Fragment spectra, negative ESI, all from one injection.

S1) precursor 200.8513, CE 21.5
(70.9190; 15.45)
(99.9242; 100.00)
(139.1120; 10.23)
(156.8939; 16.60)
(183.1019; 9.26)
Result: Likely inorganic or metal-containing ion. Estimated probability 0.80. The spectrum may be mixed. Observed at 2445 s.

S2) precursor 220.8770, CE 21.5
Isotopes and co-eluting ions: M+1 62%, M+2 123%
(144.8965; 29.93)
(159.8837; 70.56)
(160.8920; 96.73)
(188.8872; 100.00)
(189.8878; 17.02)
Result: Likely inorganic or metal-containing ion. Estimated probability 0.80. Observed at 2445 s.

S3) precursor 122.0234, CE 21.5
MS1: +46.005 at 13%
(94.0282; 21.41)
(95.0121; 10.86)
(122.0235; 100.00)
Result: Likely inorganic or metal-containing ion. This scan alone may not settle the call. Estimated probability 0.78. Observed at 2445 s.

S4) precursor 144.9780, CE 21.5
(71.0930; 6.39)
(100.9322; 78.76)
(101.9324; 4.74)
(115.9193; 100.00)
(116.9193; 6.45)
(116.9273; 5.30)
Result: Likely inorganic or metal-containing ion. Estimated probability 0.80. The spectrum may be mixed. Observed at 2445 s.

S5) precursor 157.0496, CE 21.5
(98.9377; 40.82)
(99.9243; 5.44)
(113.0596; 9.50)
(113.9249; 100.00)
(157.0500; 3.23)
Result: Likely inorganic or metal-containing ion. Estimated probability 0.80. The spectrum may be mixed. Observed at 2445 s.

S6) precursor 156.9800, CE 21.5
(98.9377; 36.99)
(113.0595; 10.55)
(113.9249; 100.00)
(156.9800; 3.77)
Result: Likely inorganic or metal-containing ion. Estimated probability 0.80. Observed at 2446 s.

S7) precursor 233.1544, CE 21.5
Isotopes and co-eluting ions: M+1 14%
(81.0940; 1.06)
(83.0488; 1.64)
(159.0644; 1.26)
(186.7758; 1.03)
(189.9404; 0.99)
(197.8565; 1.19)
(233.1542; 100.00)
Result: Tentative composition C15H21O2-. This scan alone may not settle the call. Observed at 2446 s.

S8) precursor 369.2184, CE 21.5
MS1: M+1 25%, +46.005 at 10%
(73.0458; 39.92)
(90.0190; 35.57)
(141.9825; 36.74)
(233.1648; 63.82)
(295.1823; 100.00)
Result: Tentative composition C22H29N2O3-. This scan alone may not settle the call. Observed at 2446 s.

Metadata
Organism: Solanum lycopersicum
Instrument: Thermo Q Exactive Plus Orbitrap
Preparation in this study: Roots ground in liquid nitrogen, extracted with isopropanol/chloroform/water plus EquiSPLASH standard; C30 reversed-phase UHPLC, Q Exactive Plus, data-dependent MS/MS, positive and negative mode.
Strain: Moneymaker
Method: C30 reversed phase, negative mode
Treatment: hypoxia (48 h waterlogging)
Extract: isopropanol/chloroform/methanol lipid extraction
Material: roots
Title: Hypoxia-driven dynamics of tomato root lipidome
